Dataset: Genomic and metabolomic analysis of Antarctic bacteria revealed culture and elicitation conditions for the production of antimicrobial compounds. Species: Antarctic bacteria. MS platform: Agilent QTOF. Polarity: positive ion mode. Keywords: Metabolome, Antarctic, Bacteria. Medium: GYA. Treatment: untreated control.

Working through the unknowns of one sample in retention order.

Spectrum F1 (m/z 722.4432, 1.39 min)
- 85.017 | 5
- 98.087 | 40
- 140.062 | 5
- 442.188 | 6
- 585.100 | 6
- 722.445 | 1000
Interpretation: Best ion formula, uncertain: C39H64NO11+. A better scan would help confirm this.

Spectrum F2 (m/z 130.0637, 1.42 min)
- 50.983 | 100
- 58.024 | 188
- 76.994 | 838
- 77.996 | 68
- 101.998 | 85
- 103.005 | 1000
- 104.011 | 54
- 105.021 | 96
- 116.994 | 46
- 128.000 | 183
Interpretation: Best ion formula, uncertain: C9H8N+. A better scan would help confirm this.

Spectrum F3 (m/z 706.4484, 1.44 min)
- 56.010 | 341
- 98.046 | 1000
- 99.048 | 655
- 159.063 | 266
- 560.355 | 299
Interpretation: Best ion formula, uncertain: C39H64NO10+. A better scan would help confirm this.

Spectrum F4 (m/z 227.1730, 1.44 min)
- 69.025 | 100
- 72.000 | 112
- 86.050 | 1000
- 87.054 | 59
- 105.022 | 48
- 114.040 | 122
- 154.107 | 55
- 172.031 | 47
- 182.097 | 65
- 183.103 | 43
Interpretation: Best ion formula, uncertain: C12H23N2O2+. A better scan would help confirm this. Some main peaks are unassigned, so the spectrum may be mixed.

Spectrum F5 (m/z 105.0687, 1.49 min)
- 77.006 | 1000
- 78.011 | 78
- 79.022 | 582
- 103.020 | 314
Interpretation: Composition C8H9+; not identified further. A better scan would help confirm this. Some main peaks are unassigned, so the spectrum may be mixed.

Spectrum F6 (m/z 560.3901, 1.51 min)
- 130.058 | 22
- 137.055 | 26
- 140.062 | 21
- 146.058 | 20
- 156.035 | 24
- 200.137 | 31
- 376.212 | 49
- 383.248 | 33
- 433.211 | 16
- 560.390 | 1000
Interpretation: Best ion formula, uncertain: C33H54NO6+. A better scan would help confirm this.

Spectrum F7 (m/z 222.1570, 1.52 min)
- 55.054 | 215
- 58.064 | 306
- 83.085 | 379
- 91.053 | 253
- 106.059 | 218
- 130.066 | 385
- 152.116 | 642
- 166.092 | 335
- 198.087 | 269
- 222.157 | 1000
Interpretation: Fragments with one fitting formula: 83.085 C6H11+, 58.064 C3H8N+, 55.054 C4H7+. No confident formula. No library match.

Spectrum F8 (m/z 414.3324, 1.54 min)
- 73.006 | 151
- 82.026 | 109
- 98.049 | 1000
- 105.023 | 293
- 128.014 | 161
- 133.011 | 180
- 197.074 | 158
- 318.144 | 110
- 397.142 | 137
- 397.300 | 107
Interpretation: Best ion formula, uncertain: C27H44NO2+. A better scan would help confirm this.

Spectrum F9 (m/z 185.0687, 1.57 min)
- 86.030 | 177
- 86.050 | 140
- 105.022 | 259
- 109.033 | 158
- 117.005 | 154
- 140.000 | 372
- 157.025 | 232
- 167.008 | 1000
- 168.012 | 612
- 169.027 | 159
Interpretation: Composition C11H9N2O+; not identified further. A better scan would help confirm this. Some main peaks are unassigned, so the spectrum may be mixed.

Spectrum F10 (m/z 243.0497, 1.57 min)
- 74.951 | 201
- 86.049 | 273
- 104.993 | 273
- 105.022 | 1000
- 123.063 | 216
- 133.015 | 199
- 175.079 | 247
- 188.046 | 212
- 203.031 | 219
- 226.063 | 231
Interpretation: Composition C14H8N2NaO+; not identified further. Another ion of the same compound would help confirm this.

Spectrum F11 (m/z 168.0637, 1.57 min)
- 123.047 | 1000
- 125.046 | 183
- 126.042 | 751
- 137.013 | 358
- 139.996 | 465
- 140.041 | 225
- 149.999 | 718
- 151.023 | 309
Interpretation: Best ion formula, uncertain: C8H10NO3+. A better scan would help confirm this. Some main peaks are unassigned, so the spectrum may be mixed.

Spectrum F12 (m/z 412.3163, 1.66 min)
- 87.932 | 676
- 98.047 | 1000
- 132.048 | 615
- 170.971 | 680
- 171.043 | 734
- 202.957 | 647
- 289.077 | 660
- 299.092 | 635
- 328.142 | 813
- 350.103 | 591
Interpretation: Best ion formula, uncertain: C27H42NO2+. A better scan would help confirm this.

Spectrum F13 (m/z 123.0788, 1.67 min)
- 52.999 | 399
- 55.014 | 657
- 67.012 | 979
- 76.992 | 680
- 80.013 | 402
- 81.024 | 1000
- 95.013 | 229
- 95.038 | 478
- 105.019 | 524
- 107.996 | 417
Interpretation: Best ion formula, uncertain: C8H11O+. A better scan would help confirm this. Some main peaks are unassigned, so the spectrum may be mixed.

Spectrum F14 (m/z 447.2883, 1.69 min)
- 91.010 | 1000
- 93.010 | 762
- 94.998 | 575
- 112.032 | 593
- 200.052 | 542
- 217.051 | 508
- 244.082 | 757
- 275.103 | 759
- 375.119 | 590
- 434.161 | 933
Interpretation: Best ion formula, uncertain: C21H44NaO8+. Another ion of the same compound would help confirm this.

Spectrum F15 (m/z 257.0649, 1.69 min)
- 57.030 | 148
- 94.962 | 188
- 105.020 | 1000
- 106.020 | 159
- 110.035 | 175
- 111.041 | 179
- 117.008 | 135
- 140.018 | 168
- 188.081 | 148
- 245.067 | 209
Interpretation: Best ion formula, uncertain: C15H10N2NaO+. Another ion of the same compound would help confirm this.

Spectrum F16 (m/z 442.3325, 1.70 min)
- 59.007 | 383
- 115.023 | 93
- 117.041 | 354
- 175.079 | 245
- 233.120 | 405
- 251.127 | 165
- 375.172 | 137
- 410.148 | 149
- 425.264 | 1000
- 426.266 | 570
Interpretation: Best ion formula, uncertain: C21H48NO8+. A better scan would help confirm this. Some main peaks are unassigned, so the spectrum may be mixed.

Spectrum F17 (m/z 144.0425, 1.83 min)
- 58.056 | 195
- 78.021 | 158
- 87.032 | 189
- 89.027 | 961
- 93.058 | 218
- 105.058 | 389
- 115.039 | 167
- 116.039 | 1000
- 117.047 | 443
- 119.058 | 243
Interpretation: Best ion formula, uncertain: C9H6NO+. A better scan would help confirm this.

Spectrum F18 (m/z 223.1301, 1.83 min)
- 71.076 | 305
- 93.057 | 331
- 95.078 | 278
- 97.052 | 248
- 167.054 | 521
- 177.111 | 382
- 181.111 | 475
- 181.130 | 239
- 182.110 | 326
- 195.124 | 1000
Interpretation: Best ion formula, uncertain: C11H20NaO3+. Another ion of the same compound would help confirm this. Some main peaks are unassigned, so the spectrum may be mixed.

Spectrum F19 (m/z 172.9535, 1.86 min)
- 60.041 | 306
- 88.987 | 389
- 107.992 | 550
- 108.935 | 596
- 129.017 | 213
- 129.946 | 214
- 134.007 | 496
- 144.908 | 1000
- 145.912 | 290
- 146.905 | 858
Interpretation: Reads as inorganic or metal-containing ion. A better scan would help confirm this. Estimated probability 0.77.

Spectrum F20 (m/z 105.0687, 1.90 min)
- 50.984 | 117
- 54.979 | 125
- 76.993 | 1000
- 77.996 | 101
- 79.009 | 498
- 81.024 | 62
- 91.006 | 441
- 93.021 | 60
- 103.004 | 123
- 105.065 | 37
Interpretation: Composition C8H9+; not identified further. A better scan would help confirm this. Some main peaks are unassigned, so the spectrum may be mixed.

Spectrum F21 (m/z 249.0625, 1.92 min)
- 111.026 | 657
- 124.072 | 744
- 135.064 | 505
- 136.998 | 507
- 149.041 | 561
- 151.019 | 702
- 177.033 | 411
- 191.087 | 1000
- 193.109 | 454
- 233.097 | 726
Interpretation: Best ion formula, uncertain: C15H9N2O2+. A better scan would help confirm this.

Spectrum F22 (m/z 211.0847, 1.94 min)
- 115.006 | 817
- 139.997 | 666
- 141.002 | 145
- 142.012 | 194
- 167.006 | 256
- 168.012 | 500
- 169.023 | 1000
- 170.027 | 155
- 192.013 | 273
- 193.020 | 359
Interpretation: Composition C13H11N2O+; not identified further. A better scan would help confirm this. Some main peaks are unassigned, so the spectrum may be mixed.

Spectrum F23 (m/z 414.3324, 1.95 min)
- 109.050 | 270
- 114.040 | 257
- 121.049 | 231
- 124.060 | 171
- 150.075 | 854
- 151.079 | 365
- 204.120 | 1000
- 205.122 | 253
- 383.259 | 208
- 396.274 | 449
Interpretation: Best ion formula, uncertain: C27H44NO2+. A better scan would help confirm this. Some main peaks are unassigned, so the spectrum may be mixed.

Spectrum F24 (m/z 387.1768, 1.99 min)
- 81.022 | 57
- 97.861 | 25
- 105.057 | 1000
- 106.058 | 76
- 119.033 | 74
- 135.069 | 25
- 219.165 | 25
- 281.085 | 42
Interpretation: Best ion formula, uncertain: C22H27O6+. A better scan would help confirm this. Some main peaks are unassigned, so the spectrum may be mixed.

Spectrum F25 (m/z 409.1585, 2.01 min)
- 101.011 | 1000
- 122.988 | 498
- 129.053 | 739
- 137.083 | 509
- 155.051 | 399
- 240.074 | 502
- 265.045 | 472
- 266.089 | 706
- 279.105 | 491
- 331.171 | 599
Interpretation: Best ion formula, uncertain: C22H26NaO6+. A better scan would help confirm this.

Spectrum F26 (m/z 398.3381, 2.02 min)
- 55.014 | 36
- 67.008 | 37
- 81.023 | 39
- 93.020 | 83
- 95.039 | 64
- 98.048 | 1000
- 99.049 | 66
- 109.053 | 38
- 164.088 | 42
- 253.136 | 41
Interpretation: Composition C27H44NO+; not identified further. A better scan would help confirm this.

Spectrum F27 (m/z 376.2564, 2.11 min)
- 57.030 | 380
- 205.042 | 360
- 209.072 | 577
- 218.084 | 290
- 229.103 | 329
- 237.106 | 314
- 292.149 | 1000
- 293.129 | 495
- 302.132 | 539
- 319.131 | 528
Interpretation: Composition C21H34N3O3+; not identified further. A better scan would help confirm this.

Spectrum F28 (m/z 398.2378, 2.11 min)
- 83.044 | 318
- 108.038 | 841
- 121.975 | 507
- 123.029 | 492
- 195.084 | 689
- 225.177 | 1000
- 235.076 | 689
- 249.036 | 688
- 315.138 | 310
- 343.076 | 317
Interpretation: Composition C21H33N3NaO3+; not identified further. Another ion of the same compound would help confirm this.

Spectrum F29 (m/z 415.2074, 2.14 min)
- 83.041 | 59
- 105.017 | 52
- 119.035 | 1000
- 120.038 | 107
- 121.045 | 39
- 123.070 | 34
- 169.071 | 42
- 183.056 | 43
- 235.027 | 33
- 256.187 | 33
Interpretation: Best ion formula, uncertain: C24H31O6+. A better scan would help confirm this. Estimated probability 0.75.
Peak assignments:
- 105.017 = C3H5O4+
- 119.035 = C4H7O4+
- 169.071 = C5H13O6+

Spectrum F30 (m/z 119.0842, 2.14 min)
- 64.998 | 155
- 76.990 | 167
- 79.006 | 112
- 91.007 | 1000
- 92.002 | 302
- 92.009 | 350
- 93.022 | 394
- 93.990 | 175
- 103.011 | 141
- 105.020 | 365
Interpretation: Composition C9H11+; not identified further. A better scan would help confirm this. Some main peaks are unassigned, so the spectrum may be mixed.
